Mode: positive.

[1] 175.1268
strong (>30%): 75.0266 [C3H7S+] 175.1264 [C8H19N2S+ (precursor)]
medium (5-30%): 106.9920 125.0025 158.0027
weak (<5%): 76.0300 84.0808 [C5H10N+ (loss of C3H9NS)] 85.0285 97.0075
Identity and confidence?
C8H19N2S+; most likely C8H18N2S as [M+H]+. No structure assigned. Estimated probability 0.72. Observed at 1.1 min.
Ranked candidates for C8H18N2S [M+H]+: N-(2-methylsulfanylethyl)piperidin-4-amine, CSCCNC1CCNCC1: 0.39 | none of these: 0.61

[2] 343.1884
strong (>30%): 130.0652 [C9H8N+] 284.1385 [C16H18N3O2+ (loss of CH5N3)] 343.1887 [C17H23N6O2+ (precursor)]
medium (5-30%): 70.0654 [C4H8N+] 72.0811 [C4H10N+] 84.0810 [C5H10N+] 86.0967 [C5H12N+] 110.0715 [C5H8N3+] 116.0708 [C5H10NO2+] 132.0811 [C9H10N+] 136.0761 [C8H10NO+] 153.0659 [C7H9N2O2+] 155.0816 [C7H11N2O2+] 156.0762 [C6H10N3O2+] 170.0601 [C11H8NO+] 269.1299 285.1430 298.1761 315.1339 326.1619 [C17H20N5O2+ (loss of NH3)]
weak (<5%): 70.0290 [C3H4NO+] 115.0869 [C5H11N2O+] 125.0712 130.0861 141.0652 [C6H9N2O2+] 152.0820 [C7H10N3O+] 165.0547 181.0987 198.1603 209.1294 [C11H17N2O2+] 212.1036 213.0509 237.0912 254.1192 283.1557 [C16H19N4O+ (loss of CH4N2O)] 326.1256
What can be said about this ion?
Tentative composition C17H23N6O2+. Estimated probability 0.66. Observed at 1.1 min.
Ranked candidates for C17H22N6O2 [M+H]+: NC(N)=NCCCC1NC(=O)C(Cc2c[nH]c3ccccc23)NC1=O: 0.35 | none of these: 0.65

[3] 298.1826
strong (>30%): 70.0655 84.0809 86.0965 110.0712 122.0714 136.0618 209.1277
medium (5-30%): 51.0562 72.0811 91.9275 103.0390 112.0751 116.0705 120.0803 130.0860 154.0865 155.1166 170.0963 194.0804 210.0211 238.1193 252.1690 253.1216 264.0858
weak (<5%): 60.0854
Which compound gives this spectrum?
Low-mass fragments fit 154.0865 C8H12NO2+, 120.0803 C8H10N+, 116.0705 C5H10NO2+, 86.0965 C5H12N+, 84.0809 C5H10N+, 72.0811 C4H10N+, 70.0655 C4H8N+. Commonly read as 86.0965 (leucine or isoleucine immonium), 84.0809 (lysine or pipecolate immonium), 70.0655 (proline immonium), though other structures fit. Observed at 1.1 min.

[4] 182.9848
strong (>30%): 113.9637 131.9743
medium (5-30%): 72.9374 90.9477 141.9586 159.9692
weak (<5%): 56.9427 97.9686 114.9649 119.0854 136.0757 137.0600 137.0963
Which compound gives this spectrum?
Likely inorganic or metal-containing ion. Estimated probability 0.80. Observed at 1.1 min.

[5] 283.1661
strong (>30%): 84.0809 [C5H10N+] 283.1655 [C14H23N2O4+ (precursor)]
medium (5-30%): 70.0656 [C4H8N+] 83.0604 [C4H7N2+] 86.0964 [C5H12N+] 87.0440 [C4H7O2+] 89.0598 110.0713 114.0661 116.0707 [C5H10NO2+] 120.0807 [C8H10N+] 123.0439 [C7H7O2+] 128.0707 [C6H10NO2+] 133.0859 166.0494 [C8H8NO3+] 168.1125 183.1129 [C9H15N2O2+] 238.0701 239.1485 266.1030
weak (<5%): 72.0811 [C4H10N+] 82.0653 [C5H8N+] 84.0448 [C4H6NO+] 130.0869 [C6H12NO2+] 139.1556 142.0500 [C6H8NO3+] 156.0778 164.0710 [C9H10NO2+] 167.0810 [C8H11N2O2+] 208.0959 [C11H14NO3+ (loss of C3H9NO)] 209.1293 [C11H17N2O2+ (loss of C3H6O2)] 218.0915 238.1533 259.2519 265.1188 266.0724
What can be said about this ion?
Tentative composition C14H23N2O4+. This scan alone may not settle the call. Estimated probability 0.81. Observed at 1.0 min.

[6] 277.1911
strong (>30%): 206.1176 [C12H16NO2+ (loss of C4H9N)] 277.1907 [C16H25N2O2+ (precursor)]
medium (5-30%): 70.0654 [C4H8N+] 72.0811 [C4H10N+] 84.0809 [C5H10N+] 86.0966 [C5H12N+] 107.0493 [C7H7O+] 149.0598 [C9H9O2+] 207.1205
weak (<5%): 81.0335 148.1118
Best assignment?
Tentative composition C16H25N2O2+. Estimated probability 0.66. Observed at 1.0 min.

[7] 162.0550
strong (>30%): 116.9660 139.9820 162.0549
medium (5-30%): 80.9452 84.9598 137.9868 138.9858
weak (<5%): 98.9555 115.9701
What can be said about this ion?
Reads as magnesium adduct ion (MgC3H12N3OS+). Estimated probability 0.56. Observed at 1.1 min.

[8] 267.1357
strong (>30%): 72.0811 [C4H10N+] 74.0603 [C3H8NO+] 120.0809 [C8H10N+] 166.0865 [C9H12NO2+] 209.1282 [C11H17N2O2+ (loss of C2H2O2)] 250.1433 267.1333 [C13H19N2O4+ (precursor)]
medium (5-30%): 56.0500 [C3H6N+] 70.0655 [C4H8N+] 84.0808 [C5H10N+] 86.0965 [C5H12N+] 112.0870 125.0709 [C6H9N2O+] 136.0615 136.0755 [C8H10NO+] 137.0596 [C8H9O2+] 164.0705 [C9H10NO2+] 167.0816 [C8H11N2O2+] 179.0703 [C10H11O3+ (loss of C3H8N2O)] 221.1297 [C12H17N2O2+ (loss of CH2O2)] 226.1547 249.1237 [C13H17N2O3+ (loss of H2O)] 251.1470
weak (<5%): 84.0445 101.0599 [C5H9O2+] 110.0709 122.0710 123.0803 [C8H11O+] 232.0612 250.1055
What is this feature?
Likely H-Thr-Phe-OH, CC(O)C(N)C(=O)NC(Cc1ccccc1)C(=O)O or a close isomer (C13H18N2O4, [M+H]+). Class: Carboxylic acids and derivatives. Estimated probability 0.78. Observed at 1.1 min.
Ranked candidates for C13H18N2O4 [M+H]+: H-Thr-Phe-OH, CC(O)C(N)C(=O)NC(Cc1ccccc1)C(=O)O: 0.78 | none of these: 0.22

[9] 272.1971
strong (>30%): 70.0654 [C4H8N+] 84.0809 [C5H10N+] 100.0757 [C5H10NO+] 171.1494 [C9H19N2O+] 212.1756 [C11H22N3O+ (loss of C2H4O2)]
medium (5-30%): 72.0811 [C4H10N+] 84.0445 [C4H6NO+] 84.9598 86.0967 [C5H12N+] 99.0917 [C5H11N2+] 107.0493 [C7H7O+] 114.0663 [C4H8N3O+] 114.0914 [C6H12NO+] 116.0705 [C5H10NO2+] 142.1229 [C8H16NO+] 174.8996 192.9104 211.1082 213.1599 [C11H21N2O2+ (loss of C2H5NO)] 226.0705 230.1849 [C11H24N3O2+ (loss of C2H2O)] 248.9003 272.1956 [C13H26N3O3+ (precursor)]
weak (<5%): 67.0546 [C5H7+] 95.0855 [C7H11+] 121.0651 [C8H9O+] 128.0704 [C6H10NO2+] 128.1068 129.1027 [C6H13N2O+] 130.0862 137.0596 [C8H9O2+] 142.0862 210.9218 213.1788 220.9058 266.9114
Best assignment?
Tentatively N-[4-[3-acetamidopropyl(acetyl)amino]butyl]acetamide, CC(=O)NCCCCN(CCCNC(C)=O)C(C)=O (C13H25N3O3, [M+H]+). Class: Carboxylic acids and derivatives. Estimated probability 0.54. Observed at 1.1 min.
Ranked candidates for C13H25N3O3 [M+H]+: N-[4-[3-acetamidopropyl(acetyl)amino]butyl]acetamide, CC(=O)NCCCCN(CCCNC(C)=O)C(C)=O: 0.54 | none of these: 0.46

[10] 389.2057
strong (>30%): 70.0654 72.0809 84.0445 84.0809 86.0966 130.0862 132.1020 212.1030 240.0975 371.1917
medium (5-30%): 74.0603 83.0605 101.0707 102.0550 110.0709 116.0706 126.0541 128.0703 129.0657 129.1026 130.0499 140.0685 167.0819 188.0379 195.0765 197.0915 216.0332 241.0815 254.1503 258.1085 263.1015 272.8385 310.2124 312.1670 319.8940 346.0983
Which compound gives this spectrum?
Low-mass fragments fit 130.0499 C5H8NO3+, 129.1026 C6H13N2O+, 129.0657 C5H9N2O2+, 116.0706 C5H10NO2+, 110.0709 C5H8N3+, 102.0550 C4H8NO2+, 101.0707 C4H9N2O+, 86.0966 C5H12N+, 84.0809 C5H10N+, 84.0445 C4H6NO+, 83.0605 C4H7N2+, 74.0603 C3H8NO+, 72.0809 C4H10N+, 70.0654 C4H8N+. Commonly read as 86.0966 (leucine or isoleucine immonium), 84.0809 (lysine or pipecolate immonium), 84.0445 (glutamate or glutamine fragment), though other structures fit. Observed at 1.0 min.

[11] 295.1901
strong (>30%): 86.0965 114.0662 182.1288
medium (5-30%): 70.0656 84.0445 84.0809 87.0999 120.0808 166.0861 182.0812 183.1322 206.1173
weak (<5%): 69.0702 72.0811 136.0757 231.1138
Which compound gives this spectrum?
Low-mass fragments fit 120.0808 C8H10N+, 86.0965 C5H12N+, 84.0809 C5H10N+, 84.0445 C4H6NO+, 70.0656 C4H8N+. Commonly read as 86.0965 (leucine or isoleucine immonium), though other structures fit. Observed at 1.1 min.

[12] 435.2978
strong (>30%): 191.0699 [C11H11O3+] 435.2973 [C23H39N4O4+ (precursor)]
medium (5-30%): 70.0654 [C4H8N+] 72.0811 [C4H10N+] 84.0809 [C5H10N+] 86.0963 [C5H12N+] 100.0758 [C5H10NO+] 112.1121 [C7H14N+] 116.0710 [C5H10NO2+] 140.0690 149.0233 [C8H5O3+] 192.0726 197.1294 [C10H17N2O2+] 248.1296 [C14H18NO3+] 364.1596
Identity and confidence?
Tentative composition C23H39N4O4+. This scan alone may not settle the call. Estimated probability 0.71. Observed at 1.1 min.

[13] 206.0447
strong (>30%): 178.0499 [C9H8NO3+ (loss of CO)] 206.0448 [C10H8NO4+ (precursor)]
medium (5-30%): 84.0809 108.0445 [C6H6NO+ (loss of C4H2O3)] 129.0544 146.0602 147.0805 179.0535 188.0702
weak (<5%): 171.0649 181.9508 189.0744
What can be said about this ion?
[M+H]+ of C10H7NO4, probably xanthurenic acid, O=C(O)c1cc(O)c2cccc(O)c2n1. Estimated probability 0.71. Observed at 1.1 min.
Ranked candidates for C10H7NO4 [M+H]+: xanthurenic acid, O=C(O)c1cc(O)c2cccc(O)c2n1: 0.71 | none of these: 0.29

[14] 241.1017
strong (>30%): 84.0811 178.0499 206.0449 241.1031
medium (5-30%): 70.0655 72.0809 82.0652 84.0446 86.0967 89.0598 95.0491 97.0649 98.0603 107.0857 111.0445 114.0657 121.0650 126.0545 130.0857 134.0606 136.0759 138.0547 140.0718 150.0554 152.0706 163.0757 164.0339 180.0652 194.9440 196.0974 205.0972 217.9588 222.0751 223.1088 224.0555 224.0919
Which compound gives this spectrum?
Low-mass fragments fit 114.0657 C4H8N3O+, 111.0445 C6H7O2+, 107.0857 C8H11+, 98.0603 C5H8NO+, 89.0598 C4H9O2+, 86.0967 C5H12N+, 84.0811 C5H10N+, 84.0446 C4H6NO+, 82.0652 C5H8N+, 72.0809 C4H10N+, 70.0655 C4H8N+. Commonly read as 86.0967 (leucine or isoleucine immonium), 84.0811 (lysine or pipecolate immonium), 70.0655 (proline immonium), though other structures fit. Observed at 1.1 min.

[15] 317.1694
strong (>30%): 70.0654 [C4H8N+] 84.0808 [C5H10N+] 86.0964 [C5H12N+] 136.0480 204.1108 317.1700 [C14H25N2O6+ (precursor)]
medium (5-30%): 72.0811 [C4H10N+] 114.0550 [C5H8NO2+] 116.0707 [C5H10NO2+] 120.0805 [C8H10N+] 121.0650 [C8H9O+] 159.0764 [C6H11N2O3+] 184.1122 [C13H14N+] 188.0707 [C11H10NO2+] 205.1147 259.1272 [C11H19N2O5+ (loss of C3H6O)] 299.1020 300.1351
weak (<5%): 70.0290 [C3H4NO+] 84.0446 [C4H6NO+] 88.0392 [C3H6NO2+] 110.0709 114.0658 128.0705 [C6H10NO2+] 130.0858 [C6H12NO2+] 136.0747 [C8H10NO+] 141.0655 [C6H9N2O2+] 157.0752 [C10H9N2+] 168.0647 [C8H10NO3+] 182.0813 [C9H12NO3+] 187.0714 [C7H11N2O4+] 205.0971 [C11H13N2O2+] 213.1213 228.1592 [C12H22NO3+ (loss of C2H3NO3)] 247.1287 [C10H19N2O5+ (loss of C4H6O)] 270.1295
What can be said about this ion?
Tentative composition C14H25N2O6+. Estimated probability 0.50. Observed at 1.0 min.

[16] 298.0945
strong (>30%): 136.0618 [C5H6N5+ protonated adenine]
medium (5-30%): 70.0654 [C4H8N+] 72.0810 [C4H10N+] 84.0809 [C5H10N+] 86.0966 [C5H12N+] 110.0713 [C5H8N3+] 116.0706 [C5H10NO2+] 122.0713 [C6H8N3+]
weak (<5%): 104.1074 128.0703 137.0655 156.0769 209.1283 232.9285 251.1395 298.0954 [C11H16N5O3S+ (precursor)]
What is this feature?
[M+H]+ of C11H15N5O3S, probably 5'-methylthioadenosine, CSCC1OC(n2cnc3c(N)ncnc32)C(O)C1O. Class: 5'-deoxyribonucleosides. Estimated probability 0.82. Observed at 1.1 min.
Ranked candidates for C11H15N5O3S [M+H]+: 5'-methylthioadenosine, CSCC1OC(n2cnc3c(N)ncnc32)C(O)C1O: 0.82 | none of these: 0.18

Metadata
Species: Mus musculus
MS platform: Q Exactive
Study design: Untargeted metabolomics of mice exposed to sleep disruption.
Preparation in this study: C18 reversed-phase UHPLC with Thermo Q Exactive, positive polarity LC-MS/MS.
Strain: C57BL/6N
Method: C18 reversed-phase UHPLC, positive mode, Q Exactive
Treatment: sleep disruption (group not specified)
Study: ONR MouseStudy
